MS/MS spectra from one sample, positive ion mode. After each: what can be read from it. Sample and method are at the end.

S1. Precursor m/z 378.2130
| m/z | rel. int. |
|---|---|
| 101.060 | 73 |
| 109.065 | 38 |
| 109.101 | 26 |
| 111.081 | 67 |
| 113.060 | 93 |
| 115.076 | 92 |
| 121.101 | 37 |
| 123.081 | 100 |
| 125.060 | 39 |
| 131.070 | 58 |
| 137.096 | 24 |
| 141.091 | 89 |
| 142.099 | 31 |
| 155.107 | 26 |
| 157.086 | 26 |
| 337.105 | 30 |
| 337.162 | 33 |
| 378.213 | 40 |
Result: Ion formula probably C17H32NO8+. Retention time: 6.9 min.
Fragment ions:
  101.060: C5H9O2+
  109.065: C7H9O+
  109.101: C8H13+
  111.081: C7H11O+
  113.060: C6H9O2+
  115.076: C6H11O2+
  121.101: C9H13+
  125.060: C7H9O2+
  131.070: C6H11O3+
  137.096: C9H13O+
  141.091: C8H13O2+
  155.107: C9H15O2+
  157.086: C8H13O3+
  378.213: C17H32NO8+ precursor

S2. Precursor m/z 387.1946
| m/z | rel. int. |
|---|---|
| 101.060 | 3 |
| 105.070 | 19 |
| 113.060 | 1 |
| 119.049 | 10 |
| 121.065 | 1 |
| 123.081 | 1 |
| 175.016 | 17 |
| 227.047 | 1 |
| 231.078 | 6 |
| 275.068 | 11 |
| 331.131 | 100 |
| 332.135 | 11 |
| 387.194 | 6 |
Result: Mass differences fit C4H8 to 331.131. Low-mass fragments fit 105.070 C8H9+. Formula: undetermined. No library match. Retention time: 6.4 min.

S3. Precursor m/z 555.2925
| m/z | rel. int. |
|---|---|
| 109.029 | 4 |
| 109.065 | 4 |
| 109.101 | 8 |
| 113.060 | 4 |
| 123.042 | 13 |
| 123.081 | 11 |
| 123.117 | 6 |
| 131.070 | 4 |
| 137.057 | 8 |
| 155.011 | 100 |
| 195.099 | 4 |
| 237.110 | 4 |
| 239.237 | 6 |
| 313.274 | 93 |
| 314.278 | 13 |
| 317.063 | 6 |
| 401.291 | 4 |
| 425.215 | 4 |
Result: Probably LPI 16:0, C25H49O12P, as [M+H-H2O]+. This scan alone may not settle the call. Retention time: 7.3 min.
Fragment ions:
  109.029: C6H5O2+
  109.065: C7H9O+
  109.101: C8H13+
  113.060: C6H9O2+
  123.117: C9H15+
  155.011: C3H8O5P+
  239.237: C16H31O+
  313.274: C19H37O3+
  317.063: C9H18O10P+
  401.291: C22H41O6+

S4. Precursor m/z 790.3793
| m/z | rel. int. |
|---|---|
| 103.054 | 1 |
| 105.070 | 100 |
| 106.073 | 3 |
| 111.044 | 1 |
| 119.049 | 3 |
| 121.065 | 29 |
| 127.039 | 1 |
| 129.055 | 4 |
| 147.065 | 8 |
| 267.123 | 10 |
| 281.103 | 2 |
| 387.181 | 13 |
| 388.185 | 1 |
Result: Ion formula probably C44H56NO12+. Another ion of the same compound would help confirm this. Retention time: 5.9 min.
Fragment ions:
  105.070: C8H9+
  121.065: C8H9O+
  147.065: C6H11O4+
  267.123: C14H19O5+
  387.181: C22H27O6+

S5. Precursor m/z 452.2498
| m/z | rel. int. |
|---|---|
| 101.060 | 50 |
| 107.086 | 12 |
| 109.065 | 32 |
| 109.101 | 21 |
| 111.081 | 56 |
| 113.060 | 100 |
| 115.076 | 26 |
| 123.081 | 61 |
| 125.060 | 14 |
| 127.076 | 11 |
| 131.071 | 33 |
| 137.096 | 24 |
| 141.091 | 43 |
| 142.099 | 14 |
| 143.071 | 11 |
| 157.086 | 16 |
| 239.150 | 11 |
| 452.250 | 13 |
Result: Ion formula probably C20H38NO10+. Retention time: 6.5 min.
Fragment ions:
  101.060: C5H9O2+
  107.086: C8H11+
  109.065: C7H9O+
  109.101: C8H13+
  111.081: C7H11O+
  113.060: C6H9O2+
  115.076: C6H11O2+
  125.060: C7H9O2+
  127.076: C7H11O2+
  131.071: C6H11O3+
  137.096: C9H13O+
  141.091: C8H13O2+
  143.071: C7H11O3+
  157.086: C8H13O3+
  239.150: C10H23O6+
  452.250: C20H38NO10+ precursor

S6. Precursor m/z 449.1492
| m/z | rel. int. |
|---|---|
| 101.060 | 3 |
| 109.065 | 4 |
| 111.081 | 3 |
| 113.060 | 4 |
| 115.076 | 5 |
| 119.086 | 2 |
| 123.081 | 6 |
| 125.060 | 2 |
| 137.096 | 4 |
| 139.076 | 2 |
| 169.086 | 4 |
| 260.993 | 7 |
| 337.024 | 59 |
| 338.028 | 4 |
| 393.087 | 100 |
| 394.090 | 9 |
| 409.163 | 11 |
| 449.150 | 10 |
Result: Mass differences fit C4H8 to 393.087. Low-mass fragments fit 115.076 C6H11O2+. Ranked ion formulas (unconfirmed): C28H21N2O4+ (77% of fragment height); C20H25N4O6S+ (82% of fragment height). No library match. Retention time: 5.8 min.

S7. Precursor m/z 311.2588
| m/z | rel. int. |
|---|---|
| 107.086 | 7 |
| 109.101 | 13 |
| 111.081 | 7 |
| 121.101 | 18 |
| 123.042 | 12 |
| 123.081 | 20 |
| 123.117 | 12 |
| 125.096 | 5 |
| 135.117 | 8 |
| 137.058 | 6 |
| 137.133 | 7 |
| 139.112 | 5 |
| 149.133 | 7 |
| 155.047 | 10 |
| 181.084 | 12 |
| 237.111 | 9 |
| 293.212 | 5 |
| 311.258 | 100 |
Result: Tentatively the lipid MG 16:1 (C19H36O4, [M+H-H2O]+). Retention time: 7.2 min.
Fragment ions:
  107.086: C8H11+
  109.101: C8H13+
  111.081: C7H11O+
  121.101: C9H13+
  123.117: C9H15+
  125.096: C8H13O+
  135.117: C10H15+
  137.133: C10H17+
  139.112: C9H15O+
  149.133: C11H17+
  311.258: C19H35O3+ precursor

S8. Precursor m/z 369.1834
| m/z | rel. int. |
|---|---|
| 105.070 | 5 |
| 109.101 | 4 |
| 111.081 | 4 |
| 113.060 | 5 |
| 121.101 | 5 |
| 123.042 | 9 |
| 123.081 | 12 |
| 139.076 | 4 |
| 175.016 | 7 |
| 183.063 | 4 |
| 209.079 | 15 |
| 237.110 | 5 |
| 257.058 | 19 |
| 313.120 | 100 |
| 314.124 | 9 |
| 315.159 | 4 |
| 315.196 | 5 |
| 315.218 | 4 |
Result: Mass differences fit C4H8 to 313.120. Low-mass fragments fit 121.101 C9H13+, 105.070 C8H9+. Formula: undetermined. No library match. Retention time: 7.1 min.

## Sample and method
Sample origin: Streptomyces sp.
Instrument: Q Exactive
Time: 14 days
Extract: methanol
Material: culture extract
Medium: ISP-2 agar
Method: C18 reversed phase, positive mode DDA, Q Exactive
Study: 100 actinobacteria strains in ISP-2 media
